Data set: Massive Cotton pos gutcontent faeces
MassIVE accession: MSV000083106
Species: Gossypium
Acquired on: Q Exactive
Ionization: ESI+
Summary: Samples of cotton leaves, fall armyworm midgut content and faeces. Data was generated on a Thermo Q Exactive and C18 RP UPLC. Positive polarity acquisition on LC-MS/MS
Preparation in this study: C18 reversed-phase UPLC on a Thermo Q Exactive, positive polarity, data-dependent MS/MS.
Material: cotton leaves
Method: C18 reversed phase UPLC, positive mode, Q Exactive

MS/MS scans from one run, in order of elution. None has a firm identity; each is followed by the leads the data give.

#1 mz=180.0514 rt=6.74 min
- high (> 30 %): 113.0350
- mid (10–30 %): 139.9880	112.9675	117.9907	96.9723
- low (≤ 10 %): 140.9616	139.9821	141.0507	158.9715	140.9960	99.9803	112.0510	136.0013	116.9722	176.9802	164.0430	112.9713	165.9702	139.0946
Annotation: Likely formula C6H5N5O2 ([M+H]+, ion C6H6N5O2+). (p = 0.76).
Fragment ions: 113.0350 = C4H5N2O2+ (C2HN3 lost); 112.0510 = C4H6N3O+ (C2N2O lost)

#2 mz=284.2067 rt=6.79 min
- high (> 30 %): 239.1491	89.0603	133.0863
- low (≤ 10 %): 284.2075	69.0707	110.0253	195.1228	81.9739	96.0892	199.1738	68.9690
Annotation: [M+NH4]+ of C12H26O6; best candidate, uncertain: 3,6,9,12,15-Pentaoxaheptadecan-1-ol, CCOCCOCCOCCOCCOCCO. Class: Organooxygen compounds. (p = 0.53).
Chance of each structure for C12H26O6 [M+NH4]+: 0.53 3,6,9,12,15-Pentaoxaheptadecan-1-ol, CCOCCOCCOCCOCCOCCO; 0.47 none of these
Fragment ions: 284.2075 = precursor; 239.1491 = C10H23O6+ (C2H7N lost); 195.1228 = C8H19O5+ (C4H11NO lost); 133.0863 = C6H13O3+ (C6H17NO3 lost); 89.0603 = C4H9O2+ (C8H21NO4 lost); 69.0707 = C5H9+

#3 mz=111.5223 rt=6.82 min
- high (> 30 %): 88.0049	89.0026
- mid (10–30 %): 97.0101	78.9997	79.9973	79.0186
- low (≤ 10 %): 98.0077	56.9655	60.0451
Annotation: No confident formula. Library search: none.

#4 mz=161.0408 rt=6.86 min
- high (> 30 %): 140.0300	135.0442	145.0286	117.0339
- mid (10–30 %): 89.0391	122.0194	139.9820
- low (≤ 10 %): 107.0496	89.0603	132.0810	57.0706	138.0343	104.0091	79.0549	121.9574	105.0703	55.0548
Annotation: Fragments with one fitting formula: 89.0603 C4H9O2+, 89.0391 C7H5+. No confident formula. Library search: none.

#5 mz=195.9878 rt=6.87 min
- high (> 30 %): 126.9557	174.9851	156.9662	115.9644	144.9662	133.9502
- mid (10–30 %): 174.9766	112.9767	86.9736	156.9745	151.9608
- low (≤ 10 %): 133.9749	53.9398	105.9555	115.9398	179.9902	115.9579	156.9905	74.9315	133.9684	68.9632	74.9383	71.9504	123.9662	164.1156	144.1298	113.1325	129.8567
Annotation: Likely inorganic or metal-containing ion. (p = 0.80)

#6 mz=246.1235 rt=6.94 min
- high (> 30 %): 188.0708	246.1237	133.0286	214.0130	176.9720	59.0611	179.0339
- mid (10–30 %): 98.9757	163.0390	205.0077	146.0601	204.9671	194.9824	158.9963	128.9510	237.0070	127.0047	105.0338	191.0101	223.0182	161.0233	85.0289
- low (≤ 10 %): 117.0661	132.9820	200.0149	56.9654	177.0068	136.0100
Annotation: Ion formula probably C13H16N3O2+.

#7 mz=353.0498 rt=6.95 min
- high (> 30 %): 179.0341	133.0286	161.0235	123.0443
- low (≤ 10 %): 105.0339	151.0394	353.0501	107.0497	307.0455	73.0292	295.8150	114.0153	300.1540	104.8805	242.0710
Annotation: Likely formula C15H12O10 ([M+H]+, ion C15H13O10+). Class: Coumarins and derivatives. (p = 0.86).
Fragment ions: 353.0501 = precursor; 307.0455 = C14H11O8+ (CH2O2 lost); 179.0341 = C9H7O4+ (C6H6O6 lost); 161.0235 = C9H5O3+ (C6H8O7 lost); 151.0394 = C8H7O3+; 133.0286 = C8H5O2+; 123.0443 = C7H7O2+; 107.0497 = C7H7O+; 105.0339 = C7H5O+; 73.0292 = C3H5O2+

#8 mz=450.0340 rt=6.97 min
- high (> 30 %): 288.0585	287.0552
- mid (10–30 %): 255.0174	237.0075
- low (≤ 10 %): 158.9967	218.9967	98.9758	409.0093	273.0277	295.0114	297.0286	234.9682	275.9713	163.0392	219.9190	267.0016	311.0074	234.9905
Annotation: Tentative formulas, best first: C12H18N3NaO10PS+ (97% of fragment height). The first would be C12H18N3O10PS as [M+Na]+. Under C12H18N3NaO10PS+: main product ions: 409.0093 C10H15N2NaO10PS+, 98.9758 H3O4S+. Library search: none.

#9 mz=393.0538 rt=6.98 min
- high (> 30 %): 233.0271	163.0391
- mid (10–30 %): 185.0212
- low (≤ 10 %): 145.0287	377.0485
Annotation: Tentative formulas, best first: C14H14N2NaO10+ (90% of fragment height). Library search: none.

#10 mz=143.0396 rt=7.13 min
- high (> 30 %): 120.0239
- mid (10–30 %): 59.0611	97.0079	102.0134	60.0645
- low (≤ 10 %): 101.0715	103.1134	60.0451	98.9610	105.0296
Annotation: No confident formula. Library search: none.

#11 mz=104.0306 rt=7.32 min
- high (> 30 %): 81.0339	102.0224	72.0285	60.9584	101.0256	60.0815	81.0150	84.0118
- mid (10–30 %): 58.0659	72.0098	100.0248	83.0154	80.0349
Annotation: No confident formula. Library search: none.

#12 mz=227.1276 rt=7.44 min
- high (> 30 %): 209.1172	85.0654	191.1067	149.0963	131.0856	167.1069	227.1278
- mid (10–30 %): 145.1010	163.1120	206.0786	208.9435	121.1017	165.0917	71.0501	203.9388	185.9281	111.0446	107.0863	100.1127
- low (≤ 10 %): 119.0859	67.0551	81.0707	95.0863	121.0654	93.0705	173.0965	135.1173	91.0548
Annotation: [M+H]+ of C12H18O4; best candidate, uncertain: 12-hydroxyjasmonic acid, O=C(O)CC1CCC(=O)C1CC=CCCO. Class: Fatty Acyls. (p = 0.51).
Chance of each structure for C12H18O4 [M+H]+: 0.51 12-hydroxyjasmonic acid, O=C(O)CC1CCC(=O)C1CC=CCCO; 0.03 5-[2-(5-acetyloxolan-2-yl)ethyl]oxolan-2-one, CC(=O)C1CCC(CCC2CCC(=O)O2)O1; 0.46 none of these
Fragment ions: 227.1278 = precursor; 209.1172 = C12H17O3+ (H2O lost); 191.1067 = C12H15O2+ (2 H2O lost); 173.0965 = C12H13O+ (3 H2O lost); 167.1069 = C10H15O2+ (C2H4O2 lost); 165.0917 = C10H13O2+ (C2H6O2 lost); 163.1120 = C11H15O+ (CH2O2 + H2O lost); 149.0963 = C10H13O+ (C2H6O3 lost); 145.1010 = C11H13+ (CH6O4 lost); 135.1173 = C10H15+ (C2H4O4 lost); 131.0856 = C10H11+ (C2H8O4 lost); 121.1017 = C9H13+ (C3H6O4 lost); 121.0654 = C8H9O+ (C4H10O3 lost); 119.0859 = C9H11+ (C3H8O4 lost); 111.0446 = C6H7O2+ (C6H12O2 lost); 107.0863 = C8H11+ (C4H8O4 lost); 95.0863 = C7H11+ (C5H8O4 lost); 93.0705 = C7H9+ (C5H10O4 lost); 91.0548 = C7H7+ (C5H12O4 lost); 85.0654 = C5H9O+ (C7H10O3 lost); 81.0707 = C6H9+ (C6H10O4 lost); 71.0501 = C4H7O+ (C8H12O3 lost); 67.0551 = C5H7+ (C7H12O4 lost)

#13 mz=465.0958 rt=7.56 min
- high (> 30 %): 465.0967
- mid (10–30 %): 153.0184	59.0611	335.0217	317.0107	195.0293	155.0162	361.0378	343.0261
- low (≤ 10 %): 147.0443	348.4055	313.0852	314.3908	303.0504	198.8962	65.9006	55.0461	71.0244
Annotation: Fragments with one fitting formula: 71.0244 C2H3N2O+, 59.0611 C2H7N2+. No confident formula. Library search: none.

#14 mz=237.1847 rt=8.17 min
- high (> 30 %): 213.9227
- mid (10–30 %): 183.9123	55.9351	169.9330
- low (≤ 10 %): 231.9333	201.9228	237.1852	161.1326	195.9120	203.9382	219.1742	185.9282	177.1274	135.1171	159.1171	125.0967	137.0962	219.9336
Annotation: Likely formula C15H24O2 ([M+H]+, ion C15H25O2+). Much of the strong signal is not assigned to this ion.

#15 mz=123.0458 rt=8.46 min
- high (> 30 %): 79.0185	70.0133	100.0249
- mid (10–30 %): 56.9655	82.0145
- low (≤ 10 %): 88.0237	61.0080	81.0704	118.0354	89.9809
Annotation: Fragments with one fitting formula: 79.0185 C5H3O+. No confident formula. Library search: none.

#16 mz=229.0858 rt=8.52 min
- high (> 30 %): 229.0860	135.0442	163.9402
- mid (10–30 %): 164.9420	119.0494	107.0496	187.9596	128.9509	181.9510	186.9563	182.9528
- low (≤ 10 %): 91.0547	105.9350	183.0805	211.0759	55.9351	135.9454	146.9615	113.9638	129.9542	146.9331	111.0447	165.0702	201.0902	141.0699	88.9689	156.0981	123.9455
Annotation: Ion formula C14H13O3+; adduct and structure open.

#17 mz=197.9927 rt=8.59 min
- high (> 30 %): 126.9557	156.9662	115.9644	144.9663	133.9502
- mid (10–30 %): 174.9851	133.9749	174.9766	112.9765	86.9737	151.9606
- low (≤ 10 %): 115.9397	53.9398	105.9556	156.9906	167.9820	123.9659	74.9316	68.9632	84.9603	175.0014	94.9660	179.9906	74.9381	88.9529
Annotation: Likely inorganic or metal-containing ion. (p = 0.80)

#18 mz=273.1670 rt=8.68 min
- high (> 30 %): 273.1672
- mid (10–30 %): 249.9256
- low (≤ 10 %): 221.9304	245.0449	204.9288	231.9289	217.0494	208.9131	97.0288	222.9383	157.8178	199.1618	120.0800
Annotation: Likely inorganic or metal-containing ion. A better scan would help confirm this. (p = 0.78)

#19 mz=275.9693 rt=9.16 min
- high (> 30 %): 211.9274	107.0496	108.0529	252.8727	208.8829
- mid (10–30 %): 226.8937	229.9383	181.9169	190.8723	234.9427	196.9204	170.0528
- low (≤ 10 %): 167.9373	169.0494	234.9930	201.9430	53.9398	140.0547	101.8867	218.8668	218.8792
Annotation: Likely inorganic or metal-containing ion. (p = 0.80)
